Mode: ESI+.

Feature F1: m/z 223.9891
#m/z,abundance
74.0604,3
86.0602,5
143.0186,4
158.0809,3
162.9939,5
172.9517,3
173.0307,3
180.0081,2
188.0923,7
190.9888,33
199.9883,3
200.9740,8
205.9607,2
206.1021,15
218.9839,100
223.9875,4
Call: Reads as metal adduct ion. Confidence 0.58. Retention 15 s.

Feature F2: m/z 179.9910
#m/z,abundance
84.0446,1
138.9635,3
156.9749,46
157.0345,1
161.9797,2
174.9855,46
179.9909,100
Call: Reads as inorganic or metal-containing ion. Confidence 0.80. Retention 15 s.

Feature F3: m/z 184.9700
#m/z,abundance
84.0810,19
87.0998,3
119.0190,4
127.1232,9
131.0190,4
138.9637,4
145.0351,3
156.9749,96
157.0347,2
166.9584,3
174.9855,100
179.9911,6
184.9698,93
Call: Reads as inorganic or metal-containing ion. Confidence 0.80. Retention 15 s.

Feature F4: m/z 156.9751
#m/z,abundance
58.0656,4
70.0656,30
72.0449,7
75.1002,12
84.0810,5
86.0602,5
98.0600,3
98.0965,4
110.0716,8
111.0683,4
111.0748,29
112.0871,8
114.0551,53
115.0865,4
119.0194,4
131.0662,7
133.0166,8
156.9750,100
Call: No confident formula. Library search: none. Retention 15 s.

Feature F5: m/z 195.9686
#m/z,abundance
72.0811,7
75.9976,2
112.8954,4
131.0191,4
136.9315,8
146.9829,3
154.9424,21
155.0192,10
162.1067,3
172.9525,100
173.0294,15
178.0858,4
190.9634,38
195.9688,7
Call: Reads as inorganic or metal-containing ion. Confidence 0.80. Retention 15 s.

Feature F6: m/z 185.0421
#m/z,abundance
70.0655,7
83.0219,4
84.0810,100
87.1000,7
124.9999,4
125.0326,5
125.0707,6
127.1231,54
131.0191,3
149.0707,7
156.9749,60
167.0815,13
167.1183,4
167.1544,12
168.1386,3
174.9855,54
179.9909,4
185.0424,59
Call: No confident formula. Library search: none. Retention 16 s.

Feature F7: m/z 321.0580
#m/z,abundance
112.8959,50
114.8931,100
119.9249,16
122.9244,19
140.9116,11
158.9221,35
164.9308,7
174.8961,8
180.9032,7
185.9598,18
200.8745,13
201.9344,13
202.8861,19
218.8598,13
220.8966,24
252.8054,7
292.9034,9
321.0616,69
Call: Reads as inorganic or metal-containing ion. Confidence 0.80. Retention 17 s.

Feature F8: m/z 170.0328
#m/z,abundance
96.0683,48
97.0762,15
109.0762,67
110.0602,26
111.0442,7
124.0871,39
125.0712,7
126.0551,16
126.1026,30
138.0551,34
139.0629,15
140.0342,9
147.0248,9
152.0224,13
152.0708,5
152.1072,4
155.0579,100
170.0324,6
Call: Losses from the precursor: H2O to 152.0224. Low-mass fragments fit 140.0342 C6H6NO3+. No confident formula. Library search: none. Retention 18 s.

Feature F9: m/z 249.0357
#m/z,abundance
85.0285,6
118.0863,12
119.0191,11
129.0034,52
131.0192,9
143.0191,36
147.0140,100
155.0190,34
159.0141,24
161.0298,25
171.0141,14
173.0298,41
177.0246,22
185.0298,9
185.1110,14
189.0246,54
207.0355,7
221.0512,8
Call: Low-mass fragments fit 85.0285 C4H5O2+. No confident formula. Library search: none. Retention 19 s.

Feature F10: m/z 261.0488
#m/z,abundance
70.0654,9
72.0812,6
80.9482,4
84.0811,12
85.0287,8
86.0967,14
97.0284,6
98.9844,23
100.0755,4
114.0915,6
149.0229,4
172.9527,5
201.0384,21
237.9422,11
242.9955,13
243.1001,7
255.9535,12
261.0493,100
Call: Low-mass fragments fit 97.0284 C5H5O2+, 85.0287 C4H5O2+, 70.0654 C4H8N+. Possible markers: 70.0654 (proline immonium). No confident formula. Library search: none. Retention 19 s.

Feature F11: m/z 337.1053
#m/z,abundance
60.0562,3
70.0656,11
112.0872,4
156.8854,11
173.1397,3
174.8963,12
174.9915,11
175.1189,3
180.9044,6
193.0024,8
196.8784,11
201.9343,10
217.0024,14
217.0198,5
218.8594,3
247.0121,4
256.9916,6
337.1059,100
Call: Low-mass fragments fit 112.0872 C5H10N3+, 70.0656 C4H8N+. Possible markers: 70.0656 (proline immonium). No confident formula. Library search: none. Retention 19 s.

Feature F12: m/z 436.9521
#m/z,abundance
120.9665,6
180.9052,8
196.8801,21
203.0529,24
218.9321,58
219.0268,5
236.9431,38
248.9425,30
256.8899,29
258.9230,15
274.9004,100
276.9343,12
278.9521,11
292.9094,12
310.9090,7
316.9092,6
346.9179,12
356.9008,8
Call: Reads as inorganic or metal-containing ion. Confidence 0.80. Retention 20 s.

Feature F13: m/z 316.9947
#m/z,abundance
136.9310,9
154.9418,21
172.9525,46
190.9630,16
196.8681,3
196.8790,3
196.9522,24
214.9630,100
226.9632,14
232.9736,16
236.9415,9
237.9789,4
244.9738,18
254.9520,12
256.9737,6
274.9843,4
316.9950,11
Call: Reads as inorganic or metal-containing ion. Confidence 0.80. Retention 21 s.

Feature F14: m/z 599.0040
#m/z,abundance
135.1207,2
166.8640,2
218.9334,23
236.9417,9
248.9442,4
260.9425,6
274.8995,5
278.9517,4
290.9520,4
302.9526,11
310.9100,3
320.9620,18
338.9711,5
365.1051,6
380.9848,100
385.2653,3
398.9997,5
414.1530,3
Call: Reads as inorganic or metal-containing ion. Confidence 0.80. Retention 21 s.

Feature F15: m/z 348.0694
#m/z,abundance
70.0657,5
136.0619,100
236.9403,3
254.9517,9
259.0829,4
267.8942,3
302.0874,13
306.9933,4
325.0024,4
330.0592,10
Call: Reads as inorganic or metal-containing ion. A better scan would help confirm this. Confidence 0.66. Retention 21 s.

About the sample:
Source: Homo sapiens
Acquired on: Q Exactive
Treatment: bacteriophage therapy with antibiotics
Time: day 9
Extract: methanol-water (4:1)
Method: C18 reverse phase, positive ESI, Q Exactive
Clinical group: Staphylococcus aureus device infection
Material: saliva swab
Project: Bacteriophage
Repository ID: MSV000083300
